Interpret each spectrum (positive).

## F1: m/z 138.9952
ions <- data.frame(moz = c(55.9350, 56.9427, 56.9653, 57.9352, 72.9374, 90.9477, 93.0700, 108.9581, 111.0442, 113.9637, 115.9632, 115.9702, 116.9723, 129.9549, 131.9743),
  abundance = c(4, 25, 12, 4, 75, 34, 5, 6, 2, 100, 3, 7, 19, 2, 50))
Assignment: Likely inorganic or metal-containing ion. Confidence 0.80. RT = 742 s

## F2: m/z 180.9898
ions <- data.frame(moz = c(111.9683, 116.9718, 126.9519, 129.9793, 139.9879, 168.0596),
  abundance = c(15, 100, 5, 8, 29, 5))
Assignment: Likely inorganic or metal-containing ion. Confidence 0.80. RT = 735 s

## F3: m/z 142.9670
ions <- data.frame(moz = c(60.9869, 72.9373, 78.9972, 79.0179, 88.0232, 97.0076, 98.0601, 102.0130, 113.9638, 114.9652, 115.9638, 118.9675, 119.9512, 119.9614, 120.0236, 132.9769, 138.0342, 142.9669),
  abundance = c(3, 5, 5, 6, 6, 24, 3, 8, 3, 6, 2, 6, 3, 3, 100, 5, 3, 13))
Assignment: Likely inorganic or metal-containing ion. This scan alone may not settle the call. Confidence 0.78. RT = 737 s

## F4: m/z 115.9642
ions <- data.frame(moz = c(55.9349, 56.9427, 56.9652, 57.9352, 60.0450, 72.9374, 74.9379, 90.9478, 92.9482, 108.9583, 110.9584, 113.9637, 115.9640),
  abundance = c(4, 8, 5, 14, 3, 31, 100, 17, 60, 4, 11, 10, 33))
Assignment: Likely inorganic or metal-containing ion. Confidence 0.80. RT = 740 s

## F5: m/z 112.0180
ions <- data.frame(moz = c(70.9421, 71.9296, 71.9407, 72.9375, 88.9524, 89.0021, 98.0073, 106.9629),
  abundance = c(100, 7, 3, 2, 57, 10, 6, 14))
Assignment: Likely inorganic or metal-containing ion. Confidence 0.80. RT = 741 s

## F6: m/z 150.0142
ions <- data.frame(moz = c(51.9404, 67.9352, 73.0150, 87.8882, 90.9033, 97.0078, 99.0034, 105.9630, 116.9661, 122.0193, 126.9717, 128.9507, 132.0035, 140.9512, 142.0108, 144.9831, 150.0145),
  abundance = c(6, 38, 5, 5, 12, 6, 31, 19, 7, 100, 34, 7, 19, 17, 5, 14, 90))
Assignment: Likely inorganic or metal-containing ion. This scan alone may not settle the call. Confidence 0.78. RT = 738 s

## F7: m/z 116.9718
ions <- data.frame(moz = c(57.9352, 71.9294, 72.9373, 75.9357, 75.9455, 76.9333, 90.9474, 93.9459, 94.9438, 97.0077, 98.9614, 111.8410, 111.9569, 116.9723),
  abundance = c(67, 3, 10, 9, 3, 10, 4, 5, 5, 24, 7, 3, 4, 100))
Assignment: Likely inorganic or metal-containing ion. Confidence 0.80. RT = 742 s

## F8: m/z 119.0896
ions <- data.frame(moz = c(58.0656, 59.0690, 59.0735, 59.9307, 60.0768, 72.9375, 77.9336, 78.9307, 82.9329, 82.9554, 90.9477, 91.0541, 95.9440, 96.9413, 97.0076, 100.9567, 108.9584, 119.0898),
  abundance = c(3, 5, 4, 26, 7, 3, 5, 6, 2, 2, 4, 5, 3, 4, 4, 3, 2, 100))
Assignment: Neutral losses: C2H4O2 to 59.0690. RT = 732 s

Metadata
Mass spectrometer: Q Exactive
Preparation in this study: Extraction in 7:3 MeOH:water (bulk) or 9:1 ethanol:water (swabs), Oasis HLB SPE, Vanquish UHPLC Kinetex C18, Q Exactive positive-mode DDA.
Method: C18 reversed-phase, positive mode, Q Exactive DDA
Run type: pooled QC
Title: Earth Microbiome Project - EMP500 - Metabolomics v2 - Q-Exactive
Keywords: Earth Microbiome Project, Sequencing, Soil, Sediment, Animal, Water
